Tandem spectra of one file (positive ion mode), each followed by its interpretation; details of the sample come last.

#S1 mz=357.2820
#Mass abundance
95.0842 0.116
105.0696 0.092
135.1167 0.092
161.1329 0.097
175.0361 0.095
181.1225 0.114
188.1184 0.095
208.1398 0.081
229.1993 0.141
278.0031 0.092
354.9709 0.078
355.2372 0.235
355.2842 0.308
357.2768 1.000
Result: Small ions: 135.1167 C10H15+, 105.0696 C8H9+. Eluted at 10.2 min.

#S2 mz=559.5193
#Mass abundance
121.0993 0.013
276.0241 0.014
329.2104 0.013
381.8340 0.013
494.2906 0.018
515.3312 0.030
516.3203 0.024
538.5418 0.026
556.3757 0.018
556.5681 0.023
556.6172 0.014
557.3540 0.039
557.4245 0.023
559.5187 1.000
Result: Composition C34H68N2NaO2+; not identified further. This ion alone may not settle the call. Eluted at 10.4 min.

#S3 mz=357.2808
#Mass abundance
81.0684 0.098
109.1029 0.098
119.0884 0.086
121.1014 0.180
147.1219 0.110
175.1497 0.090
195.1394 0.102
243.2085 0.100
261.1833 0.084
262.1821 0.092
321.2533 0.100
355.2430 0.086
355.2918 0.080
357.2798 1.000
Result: Composition C24H37O2+; not identified further. This scan alone may not settle the call. Eluted at 9.7 min.

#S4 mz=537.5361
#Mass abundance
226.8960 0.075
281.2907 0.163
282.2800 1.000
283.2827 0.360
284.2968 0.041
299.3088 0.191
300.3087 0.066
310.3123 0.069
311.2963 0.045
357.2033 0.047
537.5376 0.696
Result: Likely formula C34H68N2O2 ([M+H]+, ion C34H69N2O2+). This scan alone may not settle the call. (p = 0.93). Eluted at 10.4 min.
Structure candidates for C34H68N2O2 [M+H]+, most likely first: N-[2-(hexadecanoylamino)ethyl]hexadecanamide, CCCCCCCCCCCCCCCC(=O)NCCNC(=O)CCCCCCCCCCCCCCC (45%); other (55%)
Assigned peaks: 537.5376 precursor; 311.2963 C20H39O2+; 310.3123 C20H40NO+; 284.2968 C18H38NO+; 282.2800 C18H36NO+

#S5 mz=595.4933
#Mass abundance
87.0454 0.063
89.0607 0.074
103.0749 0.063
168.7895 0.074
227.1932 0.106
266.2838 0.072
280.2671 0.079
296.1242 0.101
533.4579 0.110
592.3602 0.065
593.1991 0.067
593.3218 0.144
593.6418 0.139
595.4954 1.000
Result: Best ion formula, uncertain: C36H67O6+. Eluted at 10.2 min.

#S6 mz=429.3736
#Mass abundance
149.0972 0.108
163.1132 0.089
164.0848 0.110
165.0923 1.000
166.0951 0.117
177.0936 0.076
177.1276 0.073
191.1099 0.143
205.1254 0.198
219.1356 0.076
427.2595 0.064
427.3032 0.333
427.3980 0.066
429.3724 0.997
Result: Composition C29H49O2+; not identified further. This scan alone may not settle the call. (p = 0.97). Eluted at 9.7 min.
Assigned peaks: 429.3724 precursor; 177.1276 C12H17O+; 165.0923 C10H13O2+; 149.0972 C10H13O+

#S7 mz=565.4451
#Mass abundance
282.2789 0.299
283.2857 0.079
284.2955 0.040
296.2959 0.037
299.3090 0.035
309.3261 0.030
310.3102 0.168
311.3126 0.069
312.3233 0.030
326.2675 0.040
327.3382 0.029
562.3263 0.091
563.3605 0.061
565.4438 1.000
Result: Best ion formula, uncertain: C32H62NaO6+. This ion alone may not settle the call. Eluted at 9.8 min.

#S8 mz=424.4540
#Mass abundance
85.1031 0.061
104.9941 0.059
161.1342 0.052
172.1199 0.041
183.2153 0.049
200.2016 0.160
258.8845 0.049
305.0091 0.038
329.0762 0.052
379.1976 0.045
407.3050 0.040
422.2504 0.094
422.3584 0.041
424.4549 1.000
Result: Best ion formula, uncertain: C28H58NO+. This scan alone may not settle the call. Eluted at 10.0 min.

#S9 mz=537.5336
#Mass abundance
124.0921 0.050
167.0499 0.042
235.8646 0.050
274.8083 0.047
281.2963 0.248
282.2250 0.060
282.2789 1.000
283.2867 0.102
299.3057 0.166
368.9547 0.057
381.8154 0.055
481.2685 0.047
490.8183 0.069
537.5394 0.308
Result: [M+H]+ of C34H68N2O2; a weak lead is N-[2-(hexadecanoylamino)ethyl]hexadecanamide, CCCCCCCCCCCCCCCC(=O)NCCNC(=O)CCCCCCCCCCCCCCC or something close to it. This scan alone may not settle the call. (p = 0.53). Eluted at 10.4 min.
Structure candidates for C34H68N2O2 [M+H]+, most likely first: N-[2-(hexadecanoylamino)ethyl]hexadecanamide, CCCCCCCCCCCCCCCC(=O)NCCNC(=O)CCCCCCCCCCCCCCC (53%); other (47%)
Assigned peaks: 537.5394 precursor; 299.3057 C18H39N2O+; 282.2789 C18H36NO+; 281.2963 C18H37N2+

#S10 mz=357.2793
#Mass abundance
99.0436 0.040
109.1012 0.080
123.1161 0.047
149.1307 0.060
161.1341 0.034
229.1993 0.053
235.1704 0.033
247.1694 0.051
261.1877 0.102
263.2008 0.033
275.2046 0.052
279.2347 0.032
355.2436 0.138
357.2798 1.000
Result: Best ion formula, uncertain: C24H37O2+. Eluted at 10.2 min.

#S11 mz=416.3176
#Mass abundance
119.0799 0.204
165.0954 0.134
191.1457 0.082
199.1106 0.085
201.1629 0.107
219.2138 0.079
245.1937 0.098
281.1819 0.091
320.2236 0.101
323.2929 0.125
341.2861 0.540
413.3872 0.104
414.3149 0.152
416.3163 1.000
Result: [M+H-H2O]+ of C26H43NO4; a weak lead is Glycolithocholic acid, CC(CCC(=O)NCC(=O)O)C1CCC2C3CCC4CC(O)CCC4(C)C3CCC12C or something close to it. Eluted at 10.4 min.

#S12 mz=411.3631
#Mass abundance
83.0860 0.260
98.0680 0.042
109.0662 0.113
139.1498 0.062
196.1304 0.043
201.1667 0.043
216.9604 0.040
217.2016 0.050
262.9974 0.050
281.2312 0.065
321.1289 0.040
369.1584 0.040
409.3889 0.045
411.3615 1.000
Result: Best ion formula, uncertain: C29H47O+. This scan alone may not settle the call. Eluted at 9.7 min.

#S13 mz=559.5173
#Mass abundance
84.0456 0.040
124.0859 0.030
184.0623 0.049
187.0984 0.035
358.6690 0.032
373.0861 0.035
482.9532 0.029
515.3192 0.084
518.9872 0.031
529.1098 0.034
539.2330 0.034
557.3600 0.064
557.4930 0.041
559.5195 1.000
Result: Best ion formula, uncertain: C34H68N2NaO2+. This ion alone may not settle the call. Eluted at 10.4 min.

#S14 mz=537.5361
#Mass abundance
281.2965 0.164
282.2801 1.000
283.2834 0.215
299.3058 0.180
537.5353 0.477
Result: [M+H]+ of C34H68N2O2; a weak lead is N-[2-(hexadecanoylamino)ethyl]hexadecanamide, CCCCCCCCCCCCCCCC(=O)NCCNC(=O)CCCCCCCCCCCCCCC or something close to it. (p = 0.68). Eluted at 10.5 min.
Structure candidates for C34H68N2O2 [M+H]+, most likely first: N-[2-(hexadecanoylamino)ethyl]hexadecanamide, CCCCCCCCCCCCCCCC(=O)NCCNC(=O)CCCCCCCCCCCCCCC (68%); other (32%)
Assigned peaks: 537.5353 precursor; 299.3058 C18H39N2O+; 282.2801 C18H36NO+; 281.2965 C18H37N2+

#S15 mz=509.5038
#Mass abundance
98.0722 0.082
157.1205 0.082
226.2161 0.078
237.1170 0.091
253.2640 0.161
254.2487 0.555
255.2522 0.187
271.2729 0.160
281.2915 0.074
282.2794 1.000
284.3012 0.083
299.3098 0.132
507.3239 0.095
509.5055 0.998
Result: Best ion formula, uncertain: C32H65N2O2+. This scan alone may not settle the call. (p = 0.78). Eluted at 9.7 min.
Structure candidates for C32H64N2O2 [M+H]+, most likely first: N-[2-(tetradecanoylamino)ethyl]hexadecanamide, CCCCCCCCCCCCCCCC(=O)NCCNC(=O)CCCCCCCCCCCCC (9%); N-[4-(tetradecanoylamino)butyl]tetradecanamide, CCCCCCCCCCCCCC(=O)NCCCCNC(=O)CCCCCCCCCCCCC (3%); other (88%)
Assigned peaks: 509.5055 precursor; 282.2794 C18H36NO+; 254.2487 C16H32NO+; 253.2640 C16H33N2+; 226.2161 C14H28NO+

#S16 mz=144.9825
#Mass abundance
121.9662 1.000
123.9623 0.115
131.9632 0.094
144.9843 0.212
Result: Reads as inorganic or metal-containing ion. (p = 0.80). Eluted at 9.8 min.

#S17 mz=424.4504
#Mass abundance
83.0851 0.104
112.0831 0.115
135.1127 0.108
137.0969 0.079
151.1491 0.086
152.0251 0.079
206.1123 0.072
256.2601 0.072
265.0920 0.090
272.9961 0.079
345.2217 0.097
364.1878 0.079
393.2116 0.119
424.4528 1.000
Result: Best ion formula, uncertain: C28H58NO+. This scan alone may not settle the call. Eluted at 10.0 min.

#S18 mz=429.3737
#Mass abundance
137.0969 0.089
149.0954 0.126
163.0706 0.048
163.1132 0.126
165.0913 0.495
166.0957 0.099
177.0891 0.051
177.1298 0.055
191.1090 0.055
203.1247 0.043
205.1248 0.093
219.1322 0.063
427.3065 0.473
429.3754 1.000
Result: Composition C29H49O2+; not identified further. Eluted at 9.7 min.

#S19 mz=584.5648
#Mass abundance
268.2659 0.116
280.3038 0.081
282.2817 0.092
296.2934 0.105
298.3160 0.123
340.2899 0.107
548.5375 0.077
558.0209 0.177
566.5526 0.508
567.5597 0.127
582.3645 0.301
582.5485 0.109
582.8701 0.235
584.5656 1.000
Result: Best ion formula, uncertain: C36H74NO4+. This scan alone may not settle the call. Eluted at 10.0 min.

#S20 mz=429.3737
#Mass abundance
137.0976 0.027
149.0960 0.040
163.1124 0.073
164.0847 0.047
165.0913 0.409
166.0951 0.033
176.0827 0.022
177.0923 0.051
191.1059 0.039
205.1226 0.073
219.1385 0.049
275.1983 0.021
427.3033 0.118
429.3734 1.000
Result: Likely formula C29H48O2 ([M+H]+, ion C29H49O2+). (p = 0.72). Eluted at 9.7 min.
Structure candidates for C29H48O2 [M+H]+, most likely first: C=C(C)CCCC(C)CCCC(C)CCCC1(C)CCc2c(C)c(O)c(C)c(C)c2O1 (30%); C=C(C)C(CCC(C)CCCC(C)C)CCC1(C)CCc2c(C)c(O)c(C)c(C)c2O1 (3%); other (67%)
Assigned peaks: 429.3734 precursor; 219.1385 C14H19O2+; 205.1226 C13H17O2+; 191.1059 C12H15O2+; 177.0923 C11H13O2+; 165.0913 C10H13O2+; 163.1124 C11H15O+; 149.0960 C10H13O+

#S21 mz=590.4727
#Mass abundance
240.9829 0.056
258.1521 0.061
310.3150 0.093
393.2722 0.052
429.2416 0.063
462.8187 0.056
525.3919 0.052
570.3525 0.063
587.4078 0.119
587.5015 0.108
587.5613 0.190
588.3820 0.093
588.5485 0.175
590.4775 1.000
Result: Best ion formula, uncertain: C34H65NNaO5+. This ion alone may not settle the call. Eluted at 9.8 min.

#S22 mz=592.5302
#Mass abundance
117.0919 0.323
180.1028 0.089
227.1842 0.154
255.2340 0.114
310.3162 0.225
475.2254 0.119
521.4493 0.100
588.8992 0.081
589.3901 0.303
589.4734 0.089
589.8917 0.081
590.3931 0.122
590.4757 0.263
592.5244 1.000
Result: Small ions: 117.0919 C6H13O2+. Eluted at 9.7 min.

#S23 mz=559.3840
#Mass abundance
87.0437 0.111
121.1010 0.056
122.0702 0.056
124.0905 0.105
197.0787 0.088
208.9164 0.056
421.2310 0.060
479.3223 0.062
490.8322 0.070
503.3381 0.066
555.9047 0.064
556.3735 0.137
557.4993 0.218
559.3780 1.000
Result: Small ions: 121.1010 C9H13+, 87.0437 C4H7O2+. Eluted at 10.1 min.

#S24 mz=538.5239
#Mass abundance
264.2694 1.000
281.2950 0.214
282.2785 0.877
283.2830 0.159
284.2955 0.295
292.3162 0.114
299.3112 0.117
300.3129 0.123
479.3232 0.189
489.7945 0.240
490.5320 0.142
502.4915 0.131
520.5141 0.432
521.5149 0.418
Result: Losses from the precursor: H2O to 520.5141. Eluted at 9.8 min.

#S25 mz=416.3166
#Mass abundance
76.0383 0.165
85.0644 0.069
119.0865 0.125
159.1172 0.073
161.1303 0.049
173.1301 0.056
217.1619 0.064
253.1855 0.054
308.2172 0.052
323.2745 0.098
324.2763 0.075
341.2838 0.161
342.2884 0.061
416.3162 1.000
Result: Composition C26H42NO3+; not identified further. Eluted at 10.4 min.

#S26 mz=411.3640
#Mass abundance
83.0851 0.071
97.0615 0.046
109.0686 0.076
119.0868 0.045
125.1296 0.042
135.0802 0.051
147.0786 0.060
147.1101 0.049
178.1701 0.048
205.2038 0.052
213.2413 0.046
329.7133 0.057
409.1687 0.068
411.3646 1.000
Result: Best ion formula, uncertain: C29H47O+. This scan alone may not settle the call. Eluted at 9.7 min.

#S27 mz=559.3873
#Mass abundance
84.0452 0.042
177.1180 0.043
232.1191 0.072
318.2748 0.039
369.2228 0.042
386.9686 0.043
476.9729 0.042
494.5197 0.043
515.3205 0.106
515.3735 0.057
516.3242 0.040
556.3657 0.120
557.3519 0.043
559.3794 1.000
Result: Small ions: 84.0452 C4H6NO+. Commonly read as 84.0452 (glutamate or glutamine fragment), though other structures fit. Eluted at 10.2 min.

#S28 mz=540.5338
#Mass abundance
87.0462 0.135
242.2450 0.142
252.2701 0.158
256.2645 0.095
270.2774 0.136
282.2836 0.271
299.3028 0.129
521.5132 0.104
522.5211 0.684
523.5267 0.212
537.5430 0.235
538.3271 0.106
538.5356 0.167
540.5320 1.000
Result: Best ion formula, uncertain: C34H70NO3+. Eluted at 10.0 min.

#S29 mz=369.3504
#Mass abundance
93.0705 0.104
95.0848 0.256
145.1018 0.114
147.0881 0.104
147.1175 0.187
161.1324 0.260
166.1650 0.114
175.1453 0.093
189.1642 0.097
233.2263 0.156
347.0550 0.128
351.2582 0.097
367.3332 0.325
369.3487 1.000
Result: Small ions: 161.1324 C12H17+, 147.1175 C11H15+, 145.1018 C11H13+, 93.0705 C7H9+. Eluted at 9.7 min.

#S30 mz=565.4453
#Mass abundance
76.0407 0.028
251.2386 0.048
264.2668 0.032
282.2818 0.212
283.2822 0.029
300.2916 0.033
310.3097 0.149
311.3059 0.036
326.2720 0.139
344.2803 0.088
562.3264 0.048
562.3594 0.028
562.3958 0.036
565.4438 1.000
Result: Best ion formula, uncertain: C32H62NaO6+. This ion alone may not settle the call. Eluted at 9.7 min.

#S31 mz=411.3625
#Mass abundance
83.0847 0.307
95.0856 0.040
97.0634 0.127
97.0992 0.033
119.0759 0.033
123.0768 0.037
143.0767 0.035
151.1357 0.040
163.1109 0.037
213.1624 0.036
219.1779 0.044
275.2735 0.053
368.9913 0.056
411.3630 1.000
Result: Best ion formula, uncertain: C29H47O+. Eluted at 9.7 min.

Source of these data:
Source: Homo sapiens
MS platform: maXis
Study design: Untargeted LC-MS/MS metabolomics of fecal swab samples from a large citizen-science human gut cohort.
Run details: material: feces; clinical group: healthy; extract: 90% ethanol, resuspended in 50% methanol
Title: AmericanGut3K dataset
MassIVE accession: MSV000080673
